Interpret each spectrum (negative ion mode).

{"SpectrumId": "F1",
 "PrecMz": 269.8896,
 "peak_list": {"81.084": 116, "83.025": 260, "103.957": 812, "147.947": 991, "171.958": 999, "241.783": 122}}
Reads as inorganic or metal-containing ion. Elutes at 3.6 min. CE 77.

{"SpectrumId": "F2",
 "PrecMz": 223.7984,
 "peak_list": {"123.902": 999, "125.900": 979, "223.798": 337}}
Reads as inorganic or metal-containing ion. This scan alone may not settle the call. Elutes at 3.6 min. CE 77.

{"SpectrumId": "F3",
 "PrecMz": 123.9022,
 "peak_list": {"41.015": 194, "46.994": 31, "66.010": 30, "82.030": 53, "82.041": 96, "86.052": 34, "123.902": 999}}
No annotation. Elutes at 3.6 min. CE 77.

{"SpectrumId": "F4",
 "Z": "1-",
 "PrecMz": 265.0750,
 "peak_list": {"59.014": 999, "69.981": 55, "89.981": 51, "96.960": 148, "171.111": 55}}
C10H17O6S-; most likely C10H18O6S as [M-H]-. No structure assigned. This scan alone may not settle the call. Elutes at 3.6 min. CE 77.
Annotated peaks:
59.014: C2H3O2-
96.960: HO4S-

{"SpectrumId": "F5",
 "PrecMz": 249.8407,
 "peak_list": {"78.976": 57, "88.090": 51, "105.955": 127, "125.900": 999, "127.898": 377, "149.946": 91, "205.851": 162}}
Reads as inorganic or metal-containing ion. Elutes at 3.6 min. CE 77.

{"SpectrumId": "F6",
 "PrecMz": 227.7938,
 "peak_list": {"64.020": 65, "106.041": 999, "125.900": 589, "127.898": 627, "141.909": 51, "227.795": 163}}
Reads as inorganic or metal-containing ion. The spectrum may be mixed. Elutes at 3.6 min. CE 77.

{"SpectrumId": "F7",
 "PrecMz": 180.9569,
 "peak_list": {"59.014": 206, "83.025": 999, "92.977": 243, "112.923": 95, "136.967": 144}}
Formula candidates: C4H3Cl2N2O2- (score 0.34, explains 52%). The spectrum may be mixed. Elutes at 3.6 min. CE 77.

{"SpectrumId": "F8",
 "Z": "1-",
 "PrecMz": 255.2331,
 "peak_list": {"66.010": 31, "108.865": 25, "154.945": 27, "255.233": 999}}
Ion formula probably C16H31O2-. Elutes at 3.6 min. CE 77.

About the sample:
MS platform: Thermo Orbitrap Exploris 240
Run type: blank
This injection: material: Bacterial cells
Title: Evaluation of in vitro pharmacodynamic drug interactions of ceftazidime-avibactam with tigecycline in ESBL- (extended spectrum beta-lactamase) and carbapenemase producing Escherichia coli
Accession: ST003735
